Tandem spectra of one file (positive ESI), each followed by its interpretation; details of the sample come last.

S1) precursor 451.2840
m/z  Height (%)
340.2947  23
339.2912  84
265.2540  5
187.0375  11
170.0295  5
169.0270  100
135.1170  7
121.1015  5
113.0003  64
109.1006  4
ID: The ion is C22H44O7P+. Retention time: 10.1 min.

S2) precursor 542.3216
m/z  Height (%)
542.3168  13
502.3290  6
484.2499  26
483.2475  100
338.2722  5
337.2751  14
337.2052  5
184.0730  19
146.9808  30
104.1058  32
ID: Likely formula C26H50NO7P ([M+Na]+, ion C26H50NNaO7P+). Class: Glycerophospholipids. (p = 0.97). Retention time: 8.6 min.
Annotated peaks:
  m/z 542.3168 C26H50NNaO7P+ (precursor)
  m/z 502.3290 C26H49NO6P+ (HNaO lost)
  m/z 483.2475 C23H41NaO7P+ (C3H9N lost)
  m/z 146.9808 C2H5NaO4P+
  m/z 104.1058 C5H14NO+

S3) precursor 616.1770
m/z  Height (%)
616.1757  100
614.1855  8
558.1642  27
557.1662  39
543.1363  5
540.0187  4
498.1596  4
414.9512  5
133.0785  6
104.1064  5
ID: By mass alone: 104.1064 C5H14NO+. Retention time: 8.5 min.

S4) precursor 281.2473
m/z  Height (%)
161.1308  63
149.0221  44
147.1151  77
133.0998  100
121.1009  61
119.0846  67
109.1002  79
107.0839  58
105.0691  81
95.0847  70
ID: The ion is C18H33O2+. A better scan would help confirm this. (p = 0.98). Retention time: 11.3 min.
Annotated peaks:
  m/z 133.0998 C10H13+
  m/z 121.1009 C9H13+
  m/z 119.0846 C9H11+
  m/z 109.1002 C8H13+
  m/z 105.0691 C8H9+
  m/z 95.0847 C7H11+

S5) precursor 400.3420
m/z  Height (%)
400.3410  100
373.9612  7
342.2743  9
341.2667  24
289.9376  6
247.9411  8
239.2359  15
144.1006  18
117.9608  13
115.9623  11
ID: The ion is C23H46NO4+. Retention time: 9.2 min.

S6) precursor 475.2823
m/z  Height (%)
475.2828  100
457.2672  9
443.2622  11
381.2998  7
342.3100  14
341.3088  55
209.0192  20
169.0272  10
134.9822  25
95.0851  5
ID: By mass alone: 95.0851 C7H11+. Retention time: 11.1 min.

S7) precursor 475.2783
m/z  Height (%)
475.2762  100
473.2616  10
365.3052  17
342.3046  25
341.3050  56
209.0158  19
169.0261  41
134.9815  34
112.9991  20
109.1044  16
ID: [M+Na]+ of C22H45O7P; a weak lead is CCCCCCCCCCCCCCCCCC(=O)OCC(O)COP(=O)(O)OC or something close to it. (p = 0.67). Retention time: 10.8 min.
Structure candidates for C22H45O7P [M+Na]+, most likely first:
  CCCCCCCCCCCCCCCCCC(=O)OCC(O)COP(=O)(O)OC (67%)
  CCCCCCCCCCCCCCCCCC(=O)OC(CO)COP(=O)(O)OC (in silico) (3%)
  other (30%)
Annotated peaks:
  m/z 475.2762 C22H45NaO7P+ (precursor)
  m/z 341.3050 C21H41O3+
  m/z 134.9815 CH5NaO4P+

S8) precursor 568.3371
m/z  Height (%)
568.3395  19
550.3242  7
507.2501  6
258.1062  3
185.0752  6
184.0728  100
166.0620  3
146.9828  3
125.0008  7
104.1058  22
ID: Likely the lipid LPC 22:6 (C30H50NO7P, [M+H]+). (p = 0.85). Retention time: 8.6 min.
Annotated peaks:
  m/z 568.3395 C30H51NO7P+ (precursor)
  m/z 550.3242 C30H49NO6P+ (H2O lost)
  m/z 184.0728 C5H15NO4P+
  m/z 104.1058 C5H14NO+

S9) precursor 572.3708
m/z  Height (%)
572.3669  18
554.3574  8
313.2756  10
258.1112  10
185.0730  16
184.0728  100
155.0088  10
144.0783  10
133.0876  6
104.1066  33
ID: Likely the lipid LPC 22:4 (C30H54NO7P, [M+H]+). (p = 0.84). Retention time: 9.2 min.
Annotated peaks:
  m/z 572.3669 C30H55NO7P+ (precursor)
  m/z 554.3574 C30H53NO6P+ (H2O lost)
  m/z 313.2756 C22H35N+•
  m/z 258.1112 C15H16NO3+
  m/z 184.0728 C5H15NO4P+
  m/z 104.1066 C5H14NO+

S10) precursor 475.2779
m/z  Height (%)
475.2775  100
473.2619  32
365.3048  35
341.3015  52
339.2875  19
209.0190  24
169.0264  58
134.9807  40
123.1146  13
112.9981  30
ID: Tentatively the lipid LPA 19:0 (C22H45O7P, [M+Na]+). Retention time: 10.7 min.

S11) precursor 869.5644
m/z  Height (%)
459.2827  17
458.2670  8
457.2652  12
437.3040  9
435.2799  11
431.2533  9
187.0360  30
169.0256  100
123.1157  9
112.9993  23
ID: By mass alone: 123.1157 C9H15+. Retention time: 10.9 min.

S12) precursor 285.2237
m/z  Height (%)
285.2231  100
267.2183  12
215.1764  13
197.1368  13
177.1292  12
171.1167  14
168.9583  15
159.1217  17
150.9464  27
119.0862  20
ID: By mass alone: 119.0862 C9H11+. Retention time: 10.7 min.

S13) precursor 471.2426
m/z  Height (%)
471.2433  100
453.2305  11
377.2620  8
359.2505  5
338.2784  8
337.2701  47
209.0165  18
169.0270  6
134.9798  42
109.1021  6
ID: Precursor loses H2O to 453.2305. Retention time: 9.5 min.

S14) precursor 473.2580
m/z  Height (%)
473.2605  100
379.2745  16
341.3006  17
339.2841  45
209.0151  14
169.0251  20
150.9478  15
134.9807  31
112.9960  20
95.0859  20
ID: By mass alone: 95.0859 C7H11+. Retention time: 10.6 min.

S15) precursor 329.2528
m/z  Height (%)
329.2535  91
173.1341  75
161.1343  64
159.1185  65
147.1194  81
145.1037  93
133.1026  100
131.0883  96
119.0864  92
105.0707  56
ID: Unknown. Retention time: 11.1 min.

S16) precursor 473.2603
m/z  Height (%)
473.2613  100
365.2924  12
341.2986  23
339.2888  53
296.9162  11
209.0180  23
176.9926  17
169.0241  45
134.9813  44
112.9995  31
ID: Ion formula probably C22H43NaO7P+. A better scan would help confirm this. Retention time: 10.5 min.

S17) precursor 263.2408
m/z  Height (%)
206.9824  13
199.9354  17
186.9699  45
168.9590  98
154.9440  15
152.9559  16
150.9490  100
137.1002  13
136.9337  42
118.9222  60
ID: No annotation. Retention time: 9.5 min.

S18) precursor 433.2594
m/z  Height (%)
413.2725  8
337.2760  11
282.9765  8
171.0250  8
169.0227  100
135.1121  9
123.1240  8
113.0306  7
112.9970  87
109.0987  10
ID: By mass alone: 169.0227 C6H5N2O4+, 135.1121 C5H15N2O2+. Retention time: 9.9 min.

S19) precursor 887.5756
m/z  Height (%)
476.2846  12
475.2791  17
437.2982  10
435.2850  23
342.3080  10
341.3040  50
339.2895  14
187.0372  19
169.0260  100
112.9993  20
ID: Ion formula probably C44H89O13P2+. This ion alone may not settle the call. (p = 0.82). Retention time: 10.8 min.
Annotated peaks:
  m/z 475.2791 C24H44O7P+
  m/z 435.2850 C22H44O6P+
  m/z 341.3040 C21H41O3+
  m/z 339.2895 C21H39O3+
  m/z 169.0260 C4H10O5P+
  m/z 112.9993 CH6O4P+

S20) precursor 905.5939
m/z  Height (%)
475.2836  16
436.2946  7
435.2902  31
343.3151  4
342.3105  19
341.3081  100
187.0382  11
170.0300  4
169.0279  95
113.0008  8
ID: The ion is C44H91O14P2+. (p = 0.92). Retention time: 11.1 min.
Annotated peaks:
  m/z 475.2836 C31H39O4+
  m/z 187.0382 C11H7O3+

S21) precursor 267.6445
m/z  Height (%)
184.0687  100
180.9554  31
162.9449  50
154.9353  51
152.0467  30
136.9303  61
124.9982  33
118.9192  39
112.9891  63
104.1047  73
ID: Likely inorganic or metal-containing ion. A better scan would help confirm this. (p = 0.71). Retention time: 8.8 min.

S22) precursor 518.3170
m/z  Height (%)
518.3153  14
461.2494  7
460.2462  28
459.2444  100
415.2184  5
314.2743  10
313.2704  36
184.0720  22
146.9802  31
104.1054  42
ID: Lipid LPC 16:0 (C24H50NO7P, [M+Na]+); chains and positions are not fixed. Retention time: 8.8 min.

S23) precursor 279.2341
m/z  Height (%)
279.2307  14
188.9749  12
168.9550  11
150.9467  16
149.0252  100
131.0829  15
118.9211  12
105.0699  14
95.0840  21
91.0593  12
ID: Not annotated. Retention time: 10.7 min.

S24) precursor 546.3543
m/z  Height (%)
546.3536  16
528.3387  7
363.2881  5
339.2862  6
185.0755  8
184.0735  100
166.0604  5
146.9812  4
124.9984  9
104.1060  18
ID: Tentatively the lipid LPC 20:3 (C28H52NO7P, [M+H]+). (p = 0.52). Retention time: 8.9 min.
Annotated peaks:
  m/z 546.3536 C28H53NO7P+ (precursor)
  m/z 363.2881 C23H39O3+
  m/z 339.2862 C21H39O3+
  m/z 184.0735 C5H15NO4P+
  m/z 124.9984 C2H6O4P+
  m/z 104.1060 C5H14NO+

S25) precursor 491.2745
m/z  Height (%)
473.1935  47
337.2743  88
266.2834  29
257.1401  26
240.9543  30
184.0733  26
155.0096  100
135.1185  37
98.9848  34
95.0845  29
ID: Tentatively the lipid LPG 18:2 (C24H45O9P, [M+H-H2O]+). Much of the strong signal is not assigned to this ion. Retention time: 9.0 min.

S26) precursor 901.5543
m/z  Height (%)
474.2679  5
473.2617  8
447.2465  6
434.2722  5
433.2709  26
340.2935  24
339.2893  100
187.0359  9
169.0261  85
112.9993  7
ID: Likely formula C22H43O7P ([2M+H]+, ion C44H87O14P2+). This ion alone may not settle the call. (p = 0.77). Retention time: 10.0 min.
Annotated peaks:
  m/z 447.2465 C22H40O7P+
  m/z 339.2893 C21H39O3+
  m/z 187.0359 C4H12O6P+
  m/z 169.0261 C4H10O5P+
  m/z 112.9993 CH6O4P+

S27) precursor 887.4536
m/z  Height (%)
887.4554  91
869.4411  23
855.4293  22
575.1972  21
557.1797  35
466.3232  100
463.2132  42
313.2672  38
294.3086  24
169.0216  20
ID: Precursor loses H2O to 869.4411, CH4O to 855.4293. Retention time: 9.8 min.

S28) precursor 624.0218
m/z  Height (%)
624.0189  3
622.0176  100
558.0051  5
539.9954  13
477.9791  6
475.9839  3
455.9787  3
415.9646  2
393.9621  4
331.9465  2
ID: Likely inorganic or metal-containing ion. (p = 0.80). Retention time: 9.8 min.

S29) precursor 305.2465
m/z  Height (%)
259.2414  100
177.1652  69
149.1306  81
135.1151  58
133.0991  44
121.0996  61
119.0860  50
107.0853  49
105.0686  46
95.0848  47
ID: The ion is C20H33O2+. A better scan would help confirm this. Much of the strong signal is not assigned to this ion. Retention time: 11.0 min.

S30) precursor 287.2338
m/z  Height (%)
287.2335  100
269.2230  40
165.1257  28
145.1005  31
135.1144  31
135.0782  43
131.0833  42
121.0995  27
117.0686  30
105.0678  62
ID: Precursor loses H2O to 269.2230. Retention time: 11.2 min.

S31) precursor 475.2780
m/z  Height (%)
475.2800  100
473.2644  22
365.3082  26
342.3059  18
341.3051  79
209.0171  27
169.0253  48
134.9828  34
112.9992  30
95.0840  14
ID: Likely formula C22H45O7P ([M+Na]+, ion C22H45NaO7P+). (p = 0.76). Retention time: 10.8 min.
Structure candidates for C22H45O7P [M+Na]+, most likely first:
  CCCCCCCCCCCCCCCCCC(=O)OCC(O)COP(=O)(O)OC (44%)
  (2-methoxy-3-phosphonooxypropyl) octadecanoate, CCCCCCCCCCCCCCCCCC(=O)OCC(COP(=O)(O)O)OC (10%)
  other (46%)
Annotated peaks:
  m/z 475.2800 C22H45NaO7P+ (precursor)
  m/z 341.3051 C21H41O3+
  m/z 209.0171 C4H11NaO6P+
  m/z 134.9828 C3H4O4P+

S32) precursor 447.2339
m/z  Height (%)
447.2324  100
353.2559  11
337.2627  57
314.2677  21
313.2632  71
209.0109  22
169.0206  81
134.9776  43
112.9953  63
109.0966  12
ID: No annotation. Retention time: 9.7 min.

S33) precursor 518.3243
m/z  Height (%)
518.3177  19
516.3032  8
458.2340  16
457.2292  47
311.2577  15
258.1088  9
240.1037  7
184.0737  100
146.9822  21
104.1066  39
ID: Likely formula C26H48NO7P ([M+H]+, ion C26H49NO7P+). (p = 0.80). Retention time: 8.3 min.
Annotated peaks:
  m/z 518.3177 C26H49NO7P+ (precursor)
  m/z 311.2577 C19H35O3+
  m/z 258.1088 C8H21NO6P+
  m/z 184.0737 C5H15NO4P+
  m/z 104.1066 C5H14NO+

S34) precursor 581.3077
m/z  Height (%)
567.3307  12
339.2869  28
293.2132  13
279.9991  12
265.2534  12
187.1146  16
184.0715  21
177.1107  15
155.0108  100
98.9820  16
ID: Tentatively the lipid LPI 18:1 (C27H51O12P, [M+H-H2O]+). (p = 0.50). Retention time: 9.1 min.
Annotated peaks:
  m/z 339.2869 C21H39O3+
  m/z 265.2534 C18H33O+
  m/z 184.0715 C9H12O4+•
  m/z 177.1107 C8H17O4+
  m/z 155.0108 C3H8O5P+

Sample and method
Source: Homo sapiens
Acquired on: maXis
Preparation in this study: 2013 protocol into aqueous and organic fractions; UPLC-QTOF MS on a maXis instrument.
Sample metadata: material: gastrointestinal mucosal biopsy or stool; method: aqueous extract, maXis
Title: Human dataset
Accession: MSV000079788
